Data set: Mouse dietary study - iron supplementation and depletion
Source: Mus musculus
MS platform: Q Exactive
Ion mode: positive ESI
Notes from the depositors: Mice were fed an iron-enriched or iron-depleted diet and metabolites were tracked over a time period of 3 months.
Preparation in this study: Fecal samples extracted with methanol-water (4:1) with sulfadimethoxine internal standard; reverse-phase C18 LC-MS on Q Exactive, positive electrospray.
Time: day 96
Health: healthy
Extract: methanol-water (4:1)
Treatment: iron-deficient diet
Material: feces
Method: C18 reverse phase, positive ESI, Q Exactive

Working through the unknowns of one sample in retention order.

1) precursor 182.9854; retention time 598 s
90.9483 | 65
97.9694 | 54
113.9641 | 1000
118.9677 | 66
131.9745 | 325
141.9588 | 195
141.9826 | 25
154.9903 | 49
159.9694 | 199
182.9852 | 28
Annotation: Reads as inorganic or metal-containing ion.

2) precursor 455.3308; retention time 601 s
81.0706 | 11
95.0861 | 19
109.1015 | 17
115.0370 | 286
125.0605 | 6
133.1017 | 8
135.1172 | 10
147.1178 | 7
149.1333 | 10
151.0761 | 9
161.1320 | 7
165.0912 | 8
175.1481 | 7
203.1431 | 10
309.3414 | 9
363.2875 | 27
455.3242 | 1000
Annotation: By mass alone: 109.1015 C8H13+, 95.0861 C7H11+. No confident formula. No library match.

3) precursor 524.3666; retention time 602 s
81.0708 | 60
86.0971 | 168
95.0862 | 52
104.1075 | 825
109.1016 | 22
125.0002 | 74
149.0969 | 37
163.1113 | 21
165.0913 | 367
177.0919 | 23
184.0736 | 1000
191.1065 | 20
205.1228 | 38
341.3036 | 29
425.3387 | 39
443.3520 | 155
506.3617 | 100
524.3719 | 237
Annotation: By mass alone: 104.1075 C5H14NO+, 95.0862 C7H11+, 86.0971 C5H12N+, 81.0708 C6H9+. No confident formula. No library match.

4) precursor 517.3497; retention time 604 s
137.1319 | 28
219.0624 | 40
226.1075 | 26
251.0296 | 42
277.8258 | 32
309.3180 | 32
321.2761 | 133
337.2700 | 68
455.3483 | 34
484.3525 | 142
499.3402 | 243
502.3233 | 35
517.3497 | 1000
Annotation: Tentative composition C29H50NaO6+. A better scan would help confirm this.

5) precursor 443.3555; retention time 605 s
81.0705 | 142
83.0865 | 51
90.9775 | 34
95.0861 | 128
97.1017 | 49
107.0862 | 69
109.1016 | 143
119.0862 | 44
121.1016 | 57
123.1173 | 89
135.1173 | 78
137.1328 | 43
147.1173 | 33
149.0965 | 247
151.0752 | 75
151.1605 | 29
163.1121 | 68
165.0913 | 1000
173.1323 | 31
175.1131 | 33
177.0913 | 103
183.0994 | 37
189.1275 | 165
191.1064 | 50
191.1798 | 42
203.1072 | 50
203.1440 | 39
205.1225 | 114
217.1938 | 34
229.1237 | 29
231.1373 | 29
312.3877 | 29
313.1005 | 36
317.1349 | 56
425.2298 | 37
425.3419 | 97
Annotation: Candidate ion formulas, none certain: C26H51O3S+, score 0.59. Under C26H51O3S+: fragment formulas: 191.1798 C14H23+, 189.1275 C13H17O+, 165.0913 C10H13O2+, 163.1121 C11H15O+, 151.0752 C9H11O2+, 149.0965 C10H13O+, 137.1328 C10H17+, 135.1173 C10H15+, 123.1173 C9H15+, 121.1016 C9H13+, 119.0862 C9H11+, 109.1016 C8H13+, 107.0862 C8H11+, 97.1017 C7H13+, 95.0861 C7H11+, 83.0865 C6H11+, 81.0705 C6H9+. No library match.

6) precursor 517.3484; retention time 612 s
116.1180 | 37
219.0638 | 256 "C10H12NaO4+"
299.1973 | 101
321.2763 | 491 "C19H38NaO2+"
445.2900 | 50
449.2644 | 589
455.3479 | 62
456.3201 | 110
471.2469 | 65
471.3453 | 54 "C28H48NaO4+"
473.3605 | 137 "C28H50NaO4+"
484.3543 | 438
485.3572 | 49
499.3392 | 641 "C29H48NaO5+"
517.3531 | 1000 "C29H50NaO6+ (precursor)"
Annotation: C29H50NaO6+; most likely C29H50O6 as [M+Na]+. No structure assigned.

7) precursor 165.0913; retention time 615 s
81.0705 | 22 "C6H9+"
83.0611 | 121
93.0703 | 6
95.0863 | 8
105.0704 | 6
107.0610 | 56
109.1017 | 82 "C8H13+"
119.0859 | 46 "C9H11+"
122.0727 | 47 "C8H10O+•"
123.0808 | 6
123.0919 | 12
124.0872 | 97
125.0950 | 7
137.0964 | 239 "C9H13O+"
148.0870 | 120
165.0913 | 1000 "C10H13O2+ (precursor)"
Annotation: [M+H]+ of C10H12O2; best candidate, uncertain: Duroquinone, CC1=C(C)C(=O)C(C)=C(C)C1=O.
Structure candidates for C10H12O2 [M+H]+, most likely first: Duroquinone, CC1=C(C)C(=O)C(C)=C(C)C1=O, p=0.61; CC1=C2CCC(C)C=C2OC1=O, p=0.04; none of these, p=0.35

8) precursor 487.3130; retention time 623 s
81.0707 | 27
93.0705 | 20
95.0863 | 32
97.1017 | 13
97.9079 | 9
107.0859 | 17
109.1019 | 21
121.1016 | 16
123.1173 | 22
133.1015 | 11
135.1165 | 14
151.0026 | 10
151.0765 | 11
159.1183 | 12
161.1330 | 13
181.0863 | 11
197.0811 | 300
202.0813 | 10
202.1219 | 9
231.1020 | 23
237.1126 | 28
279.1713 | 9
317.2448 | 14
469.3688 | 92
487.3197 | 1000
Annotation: By mass alone: 123.1173 C9H15+, 121.1016 C9H13+, 109.1019 C8H13+, 107.0859 C8H11+, 95.0863 C7H11+, 93.0705 C7H9+, 81.0707 C6H9+. No confident formula. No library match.

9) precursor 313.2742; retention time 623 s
81.0664 | 39
81.0706 | 178 "C6H9+"
83.0865 | 135 "C6H11+"
85.0657 | 30 "C5H9O+"
85.1018 | 176 "C6H13+"
89.0605 | 31
91.0552 | 42 "C7H7+"
95.0861 | 250 "C7H11+"
97.1018 | 76 "C7H13+"
97.9188 | 25
109.1019 | 162 "C8H13+"
111.0801 | 28 "C7H11O+"
113.0963 | 27 "C7H13O+"
123.1175 | 52 "C9H15+"
150.9334 | 31
164.8535 | 31
239.2379 | 35 "C16H31O+"
253.2359 | 37
257.2483 | 77 "C16H33O2+"
309.2976 | 40
313.2744 | 1000 "C19H37O3+ (precursor)"
Annotation: Tentatively the lipid MG 16:0 (C19H38O4, [M+H-H2O]+).

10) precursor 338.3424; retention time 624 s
81.0706 | 392 "C6H9+"
83.0862 | 516 "C6H11+"
85.1018 | 150 "C6H13+"
86.0605 | 70 "C4H8NO+"
93.0705 | 123 "C7H9+"
95.0861 | 343 "C7H11+"
97.0654 | 132 "C6H9O+"
97.1017 | 590 "C7H13+"
99.0807 | 48 "C6H11O+"
100.0762 | 177 "C5H10NO+"
107.0861 | 126 "C8H11+"
109.1015 | 275 "C8H13+"
111.0810 | 166 "C7H11O+"
111.1174 | 250 "C8H15+"
114.0918 | 172 "C6H12NO+"
121.1014 | 241 "C9H13+"
123.1173 | 156 "C9H15+"
125.0965 | 134 "C8H13O+"
125.1327 | 67 "C9H17+"
128.1073 | 135 "C7H14NO+"
135.1170 | 349 "C10H15+"
139.1120 | 125 "C9H15O+"
149.1328 | 175 "C11H17+"
153.1279 | 69 "C10H17O+"
156.1385 | 50 "C9H18NO+"
163.1483 | 130 "C12H19+"
177.1641 | 55 "C13H21+"
191.1800 | 50
205.1954 | 51
212.2010 | 49 "C13H26NO+"
223.2050 | 50
247.2410 | 57
299.0614 | 95
303.3046 | 313 "C22H39+"
321.3146 | 404
338.3416 | 1000 "C22H44NO+ (precursor)"
Annotation: C22H44NO+; most likely C22H43NO as [M+H]+. No structure assigned.

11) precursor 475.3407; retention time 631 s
81.0705 | 102 "C6H9+"
83.0862 | 59 "C6H11+"
93.0705 | 52 "C7H9+"
95.0861 | 115 "C7H11+"
97.1016 | 64 "C7H13+"
105.0702 | 28
107.0861 | 49 "C8H11+"
109.1017 | 83 "C8H13+"
111.1174 | 35
119.0859 | 27
121.1015 | 47 "C9H13+"
123.0809 | 39
123.1173 | 41 "C9H15+"
133.1017 | 31
135.1172 | 28
139.0755 | 65 "C8H11O2+"
149.0965 | 32
149.1324 | 32
151.0755 | 92 "C9H11O2+"
163.1488 | 40 "C12H19+"
165.0914 | 196 "C10H13O2+"
167.0707 | 41 "C9H11O3+"
177.0914 | 23
179.0705 | 1000 "C10H11O3+"
191.1063 | 25
203.1073 | 89 "C13H15O2+"
203.1803 | 23
205.1229 | 35
217.1224 | 33
219.1020 | 24
231.1394 | 29
291.2697 | 25
411.3258 | 36
429.3372 | 148 "C28H45O3+"
439.3168 | 65
457.3293 | 132
Annotation: C29H47O5+; most likely C29H46O5 as [M+H]+. No structure assigned. A better scan would help confirm this.
Structure candidates for C29H46O5 [M+H]+, most likely first: Cc1c(C)c2c(c(C)c1O)C(=O)CC(C)(CCCC(C)CCCC(C)CCCC(C)C(=O)O)O2 (in silico), p=0.14; none of these, p=0.86

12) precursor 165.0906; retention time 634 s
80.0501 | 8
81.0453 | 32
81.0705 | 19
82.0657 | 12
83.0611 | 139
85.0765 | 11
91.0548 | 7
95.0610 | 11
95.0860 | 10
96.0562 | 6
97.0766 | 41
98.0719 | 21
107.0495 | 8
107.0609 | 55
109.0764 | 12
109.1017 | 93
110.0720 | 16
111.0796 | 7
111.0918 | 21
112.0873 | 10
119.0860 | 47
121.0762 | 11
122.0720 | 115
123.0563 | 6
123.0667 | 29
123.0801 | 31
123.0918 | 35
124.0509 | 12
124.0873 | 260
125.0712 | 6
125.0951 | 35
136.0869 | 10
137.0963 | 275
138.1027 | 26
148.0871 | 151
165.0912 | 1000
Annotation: Composition C10H13O2+; not identified further. May be an in-source fragment.

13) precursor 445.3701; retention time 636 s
81.0706 | 68 "C6H9+"
83.0862 | 106 "C6H11+"
95.0861 | 58 "C7H11+"
97.1017 | 68 "C7H13+"
109.1016 | 49 "C8H13+"
111.1173 | 45 "C8H15+"
123.1171 | 27
137.0963 | 24
149.0963 | 91 "C10H13O+"
151.0755 | 89 "C9H11O2+"
163.1119 | 71 "C11H15O+"
165.0912 | 1000 "C10H13O2+"
175.1119 | 37
177.0911 | 111 "C11H13O2+"
187.1119 | 22
189.0912 | 32
189.1275 | 26
191.1068 | 128 "C12H15O2+"
201.1275 | 24
203.1068 | 78 "C13H15O2+"
203.1432 | 27
205.1225 | 172 "C13H17O2+"
217.1225 | 23
219.1380 | 42 "C14H19O2+"
231.1380 | 38
345.2792 | 27
427.3590 | 136 "C29H47O2+"
Annotation: C29H49O3+; most likely C29H48O3 as [M+H]+. No structure assigned.
Structure candidates for C29H48O3 [M+H]+, most likely first: Cc1c(C)c2c(c(C)c1O)CC(=O)C(C)(CCCC(C)CCCC(C)CCCC(C)C)O2, p=0.09; Cc1c(C)c2c(c(C)c1O)CCC(C)(CCCC(C)CCCC(C)CCCC1(C)CO1)O2 (in silico), p=0.07; Cc1c(C)c2c(c(C)c1O)CCC(C)(CCCC(C)CCCC(C)CCC1OC1(C)C)O2 (in silico), p=0.03; none of these, p=0.81

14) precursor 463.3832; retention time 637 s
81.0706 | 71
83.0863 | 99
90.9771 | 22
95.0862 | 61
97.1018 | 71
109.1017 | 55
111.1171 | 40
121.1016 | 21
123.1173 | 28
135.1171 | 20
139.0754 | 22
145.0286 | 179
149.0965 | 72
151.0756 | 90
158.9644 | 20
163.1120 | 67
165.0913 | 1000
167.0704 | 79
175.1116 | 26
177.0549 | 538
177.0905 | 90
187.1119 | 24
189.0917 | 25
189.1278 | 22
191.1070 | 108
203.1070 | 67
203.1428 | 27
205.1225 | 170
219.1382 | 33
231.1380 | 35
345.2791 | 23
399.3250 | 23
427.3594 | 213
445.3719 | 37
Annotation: By mass alone: 163.1120 C11H15O+, 149.0965 C10H13O+, 109.1017 C8H13+, 97.1018 C7H13+, 95.0862 C7H11+, 83.0863 C6H11+, 81.0706 C6H9+. No confident formula. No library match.

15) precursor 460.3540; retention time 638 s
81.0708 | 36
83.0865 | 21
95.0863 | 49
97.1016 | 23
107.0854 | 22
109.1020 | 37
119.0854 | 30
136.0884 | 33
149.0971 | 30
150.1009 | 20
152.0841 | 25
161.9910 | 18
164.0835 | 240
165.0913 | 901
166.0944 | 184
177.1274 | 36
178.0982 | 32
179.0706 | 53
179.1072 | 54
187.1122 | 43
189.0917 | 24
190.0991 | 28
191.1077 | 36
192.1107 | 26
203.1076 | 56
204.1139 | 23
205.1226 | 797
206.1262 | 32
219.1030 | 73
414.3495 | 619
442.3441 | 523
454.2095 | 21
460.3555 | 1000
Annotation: Neutral losses: H2O to 442.3441, CH2O2 to 414.3495. Candidate ion formulas, none certain: C27H46N3O3+, score 0.83; C25H51NO4P+, score 0.16. Top candidate: [M+H]+ of C27H45N3O3. Under C27H46N3O3+: main product ions: 442.3441 C27H44N3O2+, 414.3495 C26H44N3O+, 219.1030 C13H15O3+, 205.1226 C13H17O2+, 203.1076 C13H15O2+, 191.1077 C12H15O2+, 187.1122 C13H15O+, 179.1072 C11H15O2+, 179.0706 C10H11O3+, 165.0913 C10H13O2+, 109.1020 C8H13+, 95.0863 C7H11+, 81.0708 C6H9+. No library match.
